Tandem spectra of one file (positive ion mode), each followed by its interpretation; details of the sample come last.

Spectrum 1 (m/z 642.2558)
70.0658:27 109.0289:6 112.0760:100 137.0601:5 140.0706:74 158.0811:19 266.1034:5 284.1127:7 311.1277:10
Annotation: Tentative composition C33H40NO12+. Retention time: 287 s.

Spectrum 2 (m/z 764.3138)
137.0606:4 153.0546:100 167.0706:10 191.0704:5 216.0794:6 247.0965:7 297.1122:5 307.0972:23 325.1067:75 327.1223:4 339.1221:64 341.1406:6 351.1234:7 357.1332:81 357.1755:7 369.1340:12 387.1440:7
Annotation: Fragments: 357.1332 C20H21O6+, 325.1067 C19H17O5+, 153.0546 C8H9O3+. [M+NH4]+ of C37H46O16; a weak lead is COc1cc(C(O)C(CO)Oc2c(OC)cc(C3Oc4c(OC)cc(C=CCO)cc4C3COC3OC(CO)C(O)C(O)C3O)cc2OC)ccc1O or something close to it. Retention time: 288 s.
Candidates for C37H46O16 [M+NH4]+, with the chance of each: COc1cc(C(O)C(CO)Oc2c(OC)cc(C3Oc4c(OC)cc(C=CCO)cc4C3COC3OC(CO)C(O)C(O)C3O)cc2OC)ccc1O, p=13% | COc1cc(C(O)C(CO)Oc2c(OC)cc(C3Oc4c(OC)cc(C=CCO)cc4C3CO)cc2OC)ccc1OC1OC(CO)C(O)C(O)C1O (in silico), p=3% | other, p=84%

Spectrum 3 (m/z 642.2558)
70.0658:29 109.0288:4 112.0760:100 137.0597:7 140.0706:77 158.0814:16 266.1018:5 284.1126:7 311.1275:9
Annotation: Fragment formulas: 311.1275 C19H19O4+, 284.1126 C13H18NO6+, 158.0814 C7H12NO3+, 140.0706 C7H10NO2+, 112.0760 C6H10NO+, 70.0658 C4H8N+. Tentative composition C33H40NO12+. Retention time: 288 s.

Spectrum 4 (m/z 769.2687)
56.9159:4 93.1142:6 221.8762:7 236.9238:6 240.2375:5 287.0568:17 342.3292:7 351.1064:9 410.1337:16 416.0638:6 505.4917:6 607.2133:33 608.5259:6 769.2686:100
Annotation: [M+Na]+ of C37H46O16; a weak lead is COc1cc(C2OC(c3cc(OC)c(OC(CO)C(O)c4ccc(OC5OC(CO)C(O)C(O)C5O)c(OC)c4)c(OC)c3)C3COCC23)ccc1O or something close to it. This scan alone may not settle the call. Retention time: 288 s.

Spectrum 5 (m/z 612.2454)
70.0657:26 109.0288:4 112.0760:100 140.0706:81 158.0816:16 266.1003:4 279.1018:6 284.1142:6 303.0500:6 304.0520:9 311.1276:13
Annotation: Low-mass fragments fit 140.0706 C7H10NO2+, 112.0760 C6H10NO+, 70.0657 C4H8N+. Often a marker: 70.0657 (proline immonium); isomers are possible. Formula candidates: C32H38NO11+, score 0.19. Retention time: 288 s.

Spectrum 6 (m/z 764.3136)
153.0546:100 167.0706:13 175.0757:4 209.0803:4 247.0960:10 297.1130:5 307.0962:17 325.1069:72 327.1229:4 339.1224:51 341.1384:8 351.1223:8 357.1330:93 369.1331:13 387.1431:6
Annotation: [M+NH4]+ of C37H46O16; a weak lead is COc1cc(C(O)C(CO)Oc2c(OC)cc(C3Oc4c(OC)cc(C=CCO)cc4C3COC3OC(CO)C(O)C(O)C3O)cc2OC)ccc1O or something close to it. Retention time: 289 s.
Candidates for C37H46O16 [M+NH4]+, with the chance of each: COc1cc(C(O)C(CO)Oc2c(OC)cc(C3Oc4c(OC)cc(C=CCO)cc4C3COC3OC(CO)C(O)C(O)C3O)cc2OC)ccc1O, p=13% | COc1cc(C(O)C(CO)Oc2c(OC)cc(C3Oc4c(OC)cc(C=CCO)cc4C3CO)cc2OC)ccc1OC1OC(CO)C(O)C(O)C1O (in silico), p=3% | other, p=84%

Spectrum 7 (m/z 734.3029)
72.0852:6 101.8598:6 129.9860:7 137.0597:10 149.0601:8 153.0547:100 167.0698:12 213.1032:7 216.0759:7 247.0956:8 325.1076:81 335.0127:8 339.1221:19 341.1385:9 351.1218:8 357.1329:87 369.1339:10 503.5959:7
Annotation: Ion C36H48NO15+, likely [M+NH4]+ of C36H44O15; structure open. This scan alone may not settle the call. Retention time: 289 s.

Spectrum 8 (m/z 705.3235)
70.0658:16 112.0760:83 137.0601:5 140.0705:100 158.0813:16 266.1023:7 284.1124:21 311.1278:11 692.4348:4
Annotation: Low-mass fragments fit 158.0813 C7H12NO3+, 140.0705 C7H10NO2+, 112.0760 C6H10NO+. Formula candidates: C35H49N2O13+, score 0.27. Retention time: 289 s.

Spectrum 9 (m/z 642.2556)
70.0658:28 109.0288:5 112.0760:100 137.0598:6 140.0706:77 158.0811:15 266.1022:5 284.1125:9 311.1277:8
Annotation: Tentative composition C33H40NO12+. Retention time: 289 s.

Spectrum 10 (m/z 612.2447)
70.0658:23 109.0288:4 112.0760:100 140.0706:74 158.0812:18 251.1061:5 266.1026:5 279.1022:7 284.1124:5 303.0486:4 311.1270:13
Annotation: Low-mass fragments fit 140.0706 C7H10NO2+, 112.0760 C6H10NO+, 70.0658 C4H8N+. Often a marker: 70.0658 (proline immonium); isomers are possible. Formula candidates: C32H38NO11+, score 0.53. Retention time: 289 s.

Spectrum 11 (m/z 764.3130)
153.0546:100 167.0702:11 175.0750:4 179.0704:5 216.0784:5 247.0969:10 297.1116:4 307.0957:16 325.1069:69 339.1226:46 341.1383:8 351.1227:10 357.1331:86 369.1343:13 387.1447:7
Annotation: [M+NH4]+ of C37H46O16; a weak lead is COc1cc(C(O)C(CO)Oc2c(OC)cc(C3Oc4c(OC)cc(C=CCO)cc4C3COC3OC(CO)C(O)C(O)C3O)cc2OC)ccc1O or something close to it. Retention time: 290 s.
Candidates for C37H46O16 [M+NH4]+, with the chance of each: COc1cc(C(O)C(CO)Oc2c(OC)cc(C3Oc4c(OC)cc(C=CCO)cc4C3COC3OC(CO)C(O)C(O)C3O)cc2OC)ccc1O, p=13% | COc1cc(C(O)C(CO)Oc2c(OC)cc(C3Oc4c(OC)cc(C=CCO)cc4C3CO)cc2OC)ccc1OC1OC(CO)C(O)C(O)C1O (in silico), p=3% | other, p=84%

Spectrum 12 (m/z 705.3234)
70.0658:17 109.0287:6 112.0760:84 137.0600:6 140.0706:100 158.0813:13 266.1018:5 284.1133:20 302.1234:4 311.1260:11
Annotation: Tentative composition C35H49N2O13+. Another ion of the same compound would help confirm this. Retention time: 290 s.

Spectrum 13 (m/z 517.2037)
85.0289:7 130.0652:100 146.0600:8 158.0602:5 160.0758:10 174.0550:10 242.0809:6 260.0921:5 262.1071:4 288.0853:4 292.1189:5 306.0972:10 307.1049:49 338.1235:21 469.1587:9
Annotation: [M+NH4]+ of C22H29NO12; a weak lead is O=C(O)Cc1cn(C2OC(CO)C(O)C(O)C2OC2OC(CO)C(O)C(O)C2O)c2ccccc12 or something close to it. Retention time: 292 s.

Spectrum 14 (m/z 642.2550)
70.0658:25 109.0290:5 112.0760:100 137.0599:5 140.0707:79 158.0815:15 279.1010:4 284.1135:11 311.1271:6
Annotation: Tentative composition C33H40NO12+. Retention time: 292 s.

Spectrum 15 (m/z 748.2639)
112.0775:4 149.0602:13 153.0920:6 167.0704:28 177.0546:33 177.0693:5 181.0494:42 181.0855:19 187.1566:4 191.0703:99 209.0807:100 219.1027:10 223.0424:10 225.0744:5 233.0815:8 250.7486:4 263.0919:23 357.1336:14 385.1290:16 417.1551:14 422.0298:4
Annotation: Tentative composition C30H47NNaO19+. Another ion of the same compound would help confirm this. Retention time: 292 s.

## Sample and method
Sample origin: Capparis spinosa
Instrument: Orbitrap Fusion
Material: leaf
Setting: botanical garden, adult live plants
Dataset: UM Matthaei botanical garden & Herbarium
